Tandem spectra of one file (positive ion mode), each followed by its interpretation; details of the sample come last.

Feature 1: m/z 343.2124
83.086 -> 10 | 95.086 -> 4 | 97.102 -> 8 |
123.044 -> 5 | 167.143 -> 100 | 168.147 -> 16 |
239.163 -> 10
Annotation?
Candidate ion formulas, none certain: C18H31O6+ (score 0.70, explains 86%). If C18H31O6+: fragment formulas: 239.163 C14H23O3+, 167.143 C11H19O+, 123.044 C7H7O2+, 97.102 C7H13+, 95.086 C7H11+, 83.086 C6H11+. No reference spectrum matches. tR 690 s.

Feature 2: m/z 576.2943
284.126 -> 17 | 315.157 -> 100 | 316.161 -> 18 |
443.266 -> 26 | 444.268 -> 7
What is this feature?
Candidate ion formulas, none certain: C27H47NO10P+ (score 0.17, explains 100%). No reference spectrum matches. tR 646 s.

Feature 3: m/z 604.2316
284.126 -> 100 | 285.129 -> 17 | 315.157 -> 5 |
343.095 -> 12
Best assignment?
Candidate ion formulas, none certain: C30H39NO10P+ (score 0.10, explains 100%). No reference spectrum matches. tR 647 s.

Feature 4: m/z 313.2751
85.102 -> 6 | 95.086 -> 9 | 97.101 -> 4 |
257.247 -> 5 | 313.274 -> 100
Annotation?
The ion is C19H37O3+. tR 685 s.
Fragment ions: 313.274 precursor | 257.247 C16H33O2+ (C3H4O lost) | 97.101 C7H13+ | 95.086 C7H11+ | 85.102 C6H13+

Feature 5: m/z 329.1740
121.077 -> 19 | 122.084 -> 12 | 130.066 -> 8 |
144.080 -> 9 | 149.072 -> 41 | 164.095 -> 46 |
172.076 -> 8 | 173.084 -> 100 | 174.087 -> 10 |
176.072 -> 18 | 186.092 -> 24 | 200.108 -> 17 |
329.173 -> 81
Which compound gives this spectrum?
The ion is C18H26NaO4+. Another ion of the same compound would help confirm this. Much of the strong signal is not assigned to this ion. tR 786 s.

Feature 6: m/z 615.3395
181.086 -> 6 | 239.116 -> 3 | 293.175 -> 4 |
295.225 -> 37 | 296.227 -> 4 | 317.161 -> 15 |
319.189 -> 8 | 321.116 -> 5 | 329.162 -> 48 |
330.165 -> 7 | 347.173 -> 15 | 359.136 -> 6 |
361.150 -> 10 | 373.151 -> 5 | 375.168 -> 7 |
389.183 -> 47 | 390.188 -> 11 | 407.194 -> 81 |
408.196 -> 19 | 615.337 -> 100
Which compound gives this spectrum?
Candidate ion formulas, none certain: C31H51O12+ (score 0.32, explains 95%). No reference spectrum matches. tR 650 s.

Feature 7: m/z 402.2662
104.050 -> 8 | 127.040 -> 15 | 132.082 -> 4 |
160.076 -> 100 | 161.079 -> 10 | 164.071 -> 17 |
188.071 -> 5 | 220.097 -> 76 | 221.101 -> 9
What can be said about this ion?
Best ion formula, uncertain: C24H36NO4+. tR 927 s.
Fragment ions: 220.097 C12H14NO3+ | 188.071 C11H10NO2+ | 164.071 C9H10NO2+ | 160.076 C10H10NO+ | 132.082 C9H10N+ | 127.040 C6H7O3+ | 104.050 C7H6N+

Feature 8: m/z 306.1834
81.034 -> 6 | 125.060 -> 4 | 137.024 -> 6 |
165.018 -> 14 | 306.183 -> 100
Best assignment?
Tentatively 3-methyl-2-[(E)-non-2-enyl]-1H-quinolin-4-one, CCCCCCC=CCc1[nH]c2ccccc2c(=O)c1C (C19H25NO, [M+Na]+). Another ion of the same compound would help confirm this. tR 673 s.
Fragment ions: 306.183 precursor | 81.034 C5H5O+

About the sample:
Organism: Burkholderia
Acquired on: impact
Run details: extract: ethyl acetate; time: 24 h; medium: LB; strain: Burkholderia multivorans CF-1
Study: Burkholderia trimethoprim LB
